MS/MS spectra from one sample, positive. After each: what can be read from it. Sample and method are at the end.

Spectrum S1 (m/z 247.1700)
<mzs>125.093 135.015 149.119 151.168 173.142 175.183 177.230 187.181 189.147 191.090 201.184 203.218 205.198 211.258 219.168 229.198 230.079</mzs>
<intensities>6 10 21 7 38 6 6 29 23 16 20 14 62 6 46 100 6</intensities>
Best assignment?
Tentative composition C16H23O2+. This scan alone may not settle the call. Much of the strong signal is not assigned to this ion. tR 387 s.

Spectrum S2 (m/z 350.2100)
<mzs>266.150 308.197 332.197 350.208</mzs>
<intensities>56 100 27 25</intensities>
<ion>"C13H20N3O3+ (loss of C5H8O)" "C16H26N3O3+ (loss of C2H2O)" "C18H26N3O3+ (loss of H2O)" "C18H28N3O4+ (precursor)"</ion>
Which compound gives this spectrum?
C18H28N3O4+; most likely C18H27N3O4 as [M+H]+. No structure assigned. (p = 0.74). tR 399 s.

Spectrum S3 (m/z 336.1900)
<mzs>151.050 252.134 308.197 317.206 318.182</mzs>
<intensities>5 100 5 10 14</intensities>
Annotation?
Tentative formulas, best first: C17H26N3O4+, score 0.76. The first would be C17H25N3O4 as [M+H]+. If C17H26N3O4+: assigned ions: 318.182 C17H24N3O3+, 308.197 C16H26N3O3+, 252.134 C12H18N3O3+, 151.050 C7H7N2O2+. tR 376 s.

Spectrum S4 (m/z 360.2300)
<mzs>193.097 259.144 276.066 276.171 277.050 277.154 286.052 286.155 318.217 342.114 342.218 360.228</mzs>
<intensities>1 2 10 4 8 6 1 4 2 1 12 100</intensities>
<ion>"C10H13N2O2+ (loss of C10H17NO)" "C15H19N2O2+ (loss of C5H11NO)" "" "C15H22N3O2+ (loss of C5H8O)" "" "C15H21N2O3+ (loss of C5H9N)" "" "C16H20N3O2+ (loss of C4H10O)" "C18H28N3O2+ (loss of C2H2O)" "" "C20H28N3O2+ (loss of H2O)" "C20H30N3O3+ (precursor)"</ion>
Annotation?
Tentative composition C20H30N3O3+. (p = 0.52). tR 415 s.

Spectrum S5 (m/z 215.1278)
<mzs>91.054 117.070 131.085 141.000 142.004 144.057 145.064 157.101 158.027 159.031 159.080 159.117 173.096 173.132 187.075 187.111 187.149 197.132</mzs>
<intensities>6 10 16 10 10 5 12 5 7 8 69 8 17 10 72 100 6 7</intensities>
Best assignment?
Unknown. tR 420 s.

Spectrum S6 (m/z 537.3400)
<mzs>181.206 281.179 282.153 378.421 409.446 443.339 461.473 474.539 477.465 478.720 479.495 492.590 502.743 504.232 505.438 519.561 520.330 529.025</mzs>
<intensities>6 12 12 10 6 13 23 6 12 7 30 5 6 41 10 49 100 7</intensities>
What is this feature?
Reads as siloxane background ion. This scan alone may not settle the call. (p = 0.93). tR 393 s.

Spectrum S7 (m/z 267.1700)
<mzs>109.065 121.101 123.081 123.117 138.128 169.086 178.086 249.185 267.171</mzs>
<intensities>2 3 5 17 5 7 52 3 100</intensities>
<ion>"C7H9O+ (loss of C7H14N2O2)" "C9H13+ (loss of C5H10N2O3)" "C8H11O+ (loss of C6H12N2O2)" "C9H15+ (loss of C5H8N2O3)" "C9H16N+ (loss of C5H7NO3)" "C9H13O3+ (loss of C5H10N2)" "C10H12NO2+ (loss of C4H11NO)" "" "C14H23N2O3+ (precursor)"</ion>
Identity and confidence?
C14H23N2O3+; most likely C14H22N2O3 as [M+H]+. No structure assigned. (p = 0.80). tR 400 s.
Candidates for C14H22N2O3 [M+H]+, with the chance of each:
  CC1(C)CC(NC(=O)c2ccco2)CC(C)(C)N1O 22%
  CC1(C)CC(N2CC(=O)C=CC2=O)CC(C)(C)N1O 7%
  none of these 71%

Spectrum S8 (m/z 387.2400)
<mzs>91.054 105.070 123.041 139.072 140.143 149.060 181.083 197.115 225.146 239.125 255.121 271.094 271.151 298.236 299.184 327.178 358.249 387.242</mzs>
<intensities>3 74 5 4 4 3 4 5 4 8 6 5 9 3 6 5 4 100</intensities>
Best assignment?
Fragments with one fitting formula: 140.143 C9H18N+, 105.070 C8H9+. tR 397 s.

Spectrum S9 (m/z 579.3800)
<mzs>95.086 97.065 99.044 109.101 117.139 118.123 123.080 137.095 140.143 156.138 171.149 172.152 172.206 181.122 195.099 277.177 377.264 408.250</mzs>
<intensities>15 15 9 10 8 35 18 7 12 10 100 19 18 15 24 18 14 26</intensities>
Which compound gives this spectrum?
Fragments with one fitting formula: 172.206 C11H26N+, 140.143 C9H18N+, 118.123 C6H16NO+, 117.139 C6H17N2+, 109.101 C8H13+, 95.086 C7H11+. tR 419 s.

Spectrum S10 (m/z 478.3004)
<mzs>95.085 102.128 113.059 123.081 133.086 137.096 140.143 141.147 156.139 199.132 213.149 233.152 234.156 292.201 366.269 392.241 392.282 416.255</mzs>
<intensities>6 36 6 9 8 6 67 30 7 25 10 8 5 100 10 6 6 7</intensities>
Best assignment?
Fragments with one fitting formula: 140.143 C9H18N+, 137.096 C9H13O+, 102.128 C6H16N+, 95.085 C7H11+. tR 384 s.

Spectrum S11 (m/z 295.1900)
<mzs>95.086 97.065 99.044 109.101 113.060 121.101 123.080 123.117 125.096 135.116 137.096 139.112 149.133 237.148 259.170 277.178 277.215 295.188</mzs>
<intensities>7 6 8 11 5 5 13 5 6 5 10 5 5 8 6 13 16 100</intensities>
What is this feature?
Neutral losses: 2 H2O to 259.170, C6H10O4 to 149.133. Fragments with one fitting formula: 149.133 C11H17+, 135.116 C10H15+, 123.117 C9H15+, 121.101 C9H13+, 109.101 C8H13+, 95.086 C7H11+. tR 403 s.

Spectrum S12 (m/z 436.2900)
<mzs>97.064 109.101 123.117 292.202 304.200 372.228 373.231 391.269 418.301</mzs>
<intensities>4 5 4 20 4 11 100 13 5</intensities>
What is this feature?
Neutral losses: CH3NO to 391.269. Fragments with one fitting formula: 109.101 C8H13+. tR 385 s.

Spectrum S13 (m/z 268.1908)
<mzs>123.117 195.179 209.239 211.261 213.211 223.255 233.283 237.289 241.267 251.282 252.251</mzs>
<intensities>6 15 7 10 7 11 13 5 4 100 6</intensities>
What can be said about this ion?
Tentative composition C15H26NO3+. Much of the strong signal is not assigned to this ion. tR 408 s.

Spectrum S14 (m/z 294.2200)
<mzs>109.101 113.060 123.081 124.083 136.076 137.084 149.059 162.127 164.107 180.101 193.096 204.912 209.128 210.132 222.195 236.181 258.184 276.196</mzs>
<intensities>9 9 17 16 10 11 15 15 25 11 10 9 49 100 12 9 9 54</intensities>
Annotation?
Fragments with one fitting formula: 162.127 C11H16N+, 136.076 C8H10NO+, 113.060 C6H9O2+, 109.101 C8H13+. tR 407 s.

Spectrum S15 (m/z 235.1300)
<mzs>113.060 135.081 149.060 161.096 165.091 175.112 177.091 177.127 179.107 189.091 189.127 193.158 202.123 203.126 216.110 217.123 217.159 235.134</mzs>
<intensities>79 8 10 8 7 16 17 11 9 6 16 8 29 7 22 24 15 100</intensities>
<ion>"C6H9O2+ (loss of C8H10O)" "C9H11O+ (loss of C5H8O2)" "C9H9O2+ (loss of C5H10O)" "C11H13O+ (loss of C3H6O2)" "C10H13O2+ (loss of C4H6O)" "C12H15O+ (loss of C2H4O2)" "C11H13O2+ (loss of C3H6O)" "C12H17O+ (loss of C2H2O2)" "C11H15O2+ (loss of C3H4O)" "C12H13O2+ (loss of C2H6O)" "C13H17O+ (loss of CH2O2)" "" "" "" "" "C14H17O2+ (loss of H2O)" "" "C14H19O3+ (precursor)"</ion>
Best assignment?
Tentative composition C14H19O3+. (p = 0.84). tR 418 s.

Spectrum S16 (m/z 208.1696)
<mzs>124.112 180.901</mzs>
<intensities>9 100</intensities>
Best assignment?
The ion is C13H22NO+. This scan alone may not settle the call. Much of the strong signal is not assigned to this ion. tR 399 s.

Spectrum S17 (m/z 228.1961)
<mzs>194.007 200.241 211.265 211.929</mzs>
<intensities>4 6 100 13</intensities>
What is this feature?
Tentative composition C13H26NO2+. Much of the strong signal is not assigned to this ion. tR 392 s.

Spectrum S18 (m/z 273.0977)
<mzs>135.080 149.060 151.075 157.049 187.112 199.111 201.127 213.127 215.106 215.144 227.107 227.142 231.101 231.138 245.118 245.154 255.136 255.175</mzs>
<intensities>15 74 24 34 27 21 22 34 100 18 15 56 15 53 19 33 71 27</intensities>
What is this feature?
Unassigned. tR 414 s.

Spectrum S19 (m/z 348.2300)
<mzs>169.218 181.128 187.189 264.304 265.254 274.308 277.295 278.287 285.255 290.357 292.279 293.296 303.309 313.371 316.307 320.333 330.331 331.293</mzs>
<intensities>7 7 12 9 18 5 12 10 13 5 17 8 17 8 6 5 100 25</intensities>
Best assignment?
Tentative composition C19H30N3O3+. This scan alone may not settle the call. tR 384 s.

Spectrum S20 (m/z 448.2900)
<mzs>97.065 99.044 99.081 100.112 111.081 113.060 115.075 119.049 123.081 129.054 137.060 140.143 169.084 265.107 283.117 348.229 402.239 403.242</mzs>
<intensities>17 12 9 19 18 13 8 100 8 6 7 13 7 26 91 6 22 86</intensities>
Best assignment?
Fragments with one fitting formula: 140.143 C9H18N+, 100.112 C6H14N+. tR 411 s.

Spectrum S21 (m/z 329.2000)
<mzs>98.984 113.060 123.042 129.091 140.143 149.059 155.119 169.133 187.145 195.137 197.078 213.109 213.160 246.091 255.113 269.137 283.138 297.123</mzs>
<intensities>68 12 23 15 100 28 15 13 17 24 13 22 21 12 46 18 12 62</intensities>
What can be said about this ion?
Fragments with one fitting formula: 140.143 C9H18N+, 113.060 C6H9O2+. tR 391 s.

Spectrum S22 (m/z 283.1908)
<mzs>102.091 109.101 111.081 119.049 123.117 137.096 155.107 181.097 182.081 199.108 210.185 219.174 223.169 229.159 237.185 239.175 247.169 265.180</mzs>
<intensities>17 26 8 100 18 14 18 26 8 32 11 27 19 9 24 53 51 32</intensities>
<ion>"" "C8H13+ (loss of C8H14O4)" "C7H11O+ (loss of C9H16O3)" "C8H7O+ (loss of C8H20O3)" "C9H15+ (loss of C7H12O4)" "C9H13O+ (loss of C7H14O3)" "C9H15O2+ (loss of C7H12O2)" "" "" "" "" "C15H23O+ (loss of CH2O2 + H2O)" "C14H23O2+ (loss of C2H4O2)" "C16H21O+ (loss of 3 H2O)" "C15H25O2+ (loss of CH2O2)" "" "C16H23O2+ (loss of 2 H2O)" "C16H25O3+ (loss of H2O)"</ion>
Best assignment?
Tentative composition C16H27O4+. (p = 0.90). tR 382 s.

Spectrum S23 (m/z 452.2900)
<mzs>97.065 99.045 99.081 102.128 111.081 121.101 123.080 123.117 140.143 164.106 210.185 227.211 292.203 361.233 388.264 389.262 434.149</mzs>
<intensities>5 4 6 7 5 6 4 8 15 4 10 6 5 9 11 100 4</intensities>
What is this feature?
Tentative composition C27H38N3O3+. This scan alone may not settle the call. tR 420 s.

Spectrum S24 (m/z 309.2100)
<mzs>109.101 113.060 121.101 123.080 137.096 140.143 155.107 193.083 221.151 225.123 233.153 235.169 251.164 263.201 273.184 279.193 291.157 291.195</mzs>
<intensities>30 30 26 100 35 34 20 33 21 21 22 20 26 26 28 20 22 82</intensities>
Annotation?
Fragments with one fitting formula: 140.143 C9H18N+, 121.101 C9H13+, 109.101 C8H13+. tR 389 s.

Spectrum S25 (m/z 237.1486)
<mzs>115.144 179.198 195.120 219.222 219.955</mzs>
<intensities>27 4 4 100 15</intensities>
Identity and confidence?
The ion is C14H21O3+. This scan alone may not settle the call. Much of the strong signal is not assigned to this ion. tR 402 s.

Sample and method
Species: Homo sapiens
Acquired on: LTQ Orbitrap Velos
Material: primary human airway epithelial cells
Treatment: icMERS-CoV infection
Method: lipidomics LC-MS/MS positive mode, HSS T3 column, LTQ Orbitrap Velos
Time: 24 h
Title: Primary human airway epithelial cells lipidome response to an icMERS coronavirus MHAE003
